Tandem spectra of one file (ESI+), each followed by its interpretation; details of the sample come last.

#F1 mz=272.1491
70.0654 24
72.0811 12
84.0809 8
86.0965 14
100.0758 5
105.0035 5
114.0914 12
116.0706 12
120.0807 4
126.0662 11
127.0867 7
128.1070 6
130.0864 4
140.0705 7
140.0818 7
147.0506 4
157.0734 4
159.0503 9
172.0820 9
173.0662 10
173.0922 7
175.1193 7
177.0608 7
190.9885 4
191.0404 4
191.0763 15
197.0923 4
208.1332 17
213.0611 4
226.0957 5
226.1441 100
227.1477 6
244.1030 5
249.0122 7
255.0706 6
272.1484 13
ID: Likely formula C13H21NO5 ([M+H]+, ion C13H22NO5+). Class: Carboxylic acids and derivatives. Confidence 0.79. Retention 0.4 min.
Fragment ions: 70.0654: C4H8N+; 72.0811: C4H10N+; 84.0809: C5H10N+; 86.0965: C5H12N+; 100.0758: C5H10NO+; 114.0914: C6H12NO+; 116.0706: C5H10NO2+; 120.0807: C8H10N+; 128.1070: C7H14NO+; 140.0705: C7H10NO2+; 208.1332: C12H18NO2+; 226.1441: C12H20NO3+; 272.1484: C13H22NO5+ (precursor)

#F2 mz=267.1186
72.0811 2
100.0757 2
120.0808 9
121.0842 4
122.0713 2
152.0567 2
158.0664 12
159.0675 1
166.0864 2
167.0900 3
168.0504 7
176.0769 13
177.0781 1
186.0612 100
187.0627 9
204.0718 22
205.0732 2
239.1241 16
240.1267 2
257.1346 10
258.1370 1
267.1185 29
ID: Losses from the precursor: CO to 239.1241. Retention 0.4 min.

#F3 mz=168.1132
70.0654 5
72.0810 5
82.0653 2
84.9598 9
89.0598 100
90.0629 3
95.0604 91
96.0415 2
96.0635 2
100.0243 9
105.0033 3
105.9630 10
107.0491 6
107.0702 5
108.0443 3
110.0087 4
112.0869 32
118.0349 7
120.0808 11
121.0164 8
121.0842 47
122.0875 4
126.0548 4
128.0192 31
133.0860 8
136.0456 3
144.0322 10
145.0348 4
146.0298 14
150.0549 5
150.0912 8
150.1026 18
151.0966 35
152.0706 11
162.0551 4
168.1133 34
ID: Likely formula C8H13N3O ([M+H]+, ion C8H14N3O+). Retention 0.4 min.

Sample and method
Source: Homo sapiens
Mass spectrometer: Q Exactive
Study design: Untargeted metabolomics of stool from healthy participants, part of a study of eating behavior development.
Run details: clinical group: healthy; method: C18 RP-UHPLC, Q Exactive, positive mode; material: stool; extract: ethanol-water (9:1)
Study: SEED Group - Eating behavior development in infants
Keywords: Metabolomics
Accession: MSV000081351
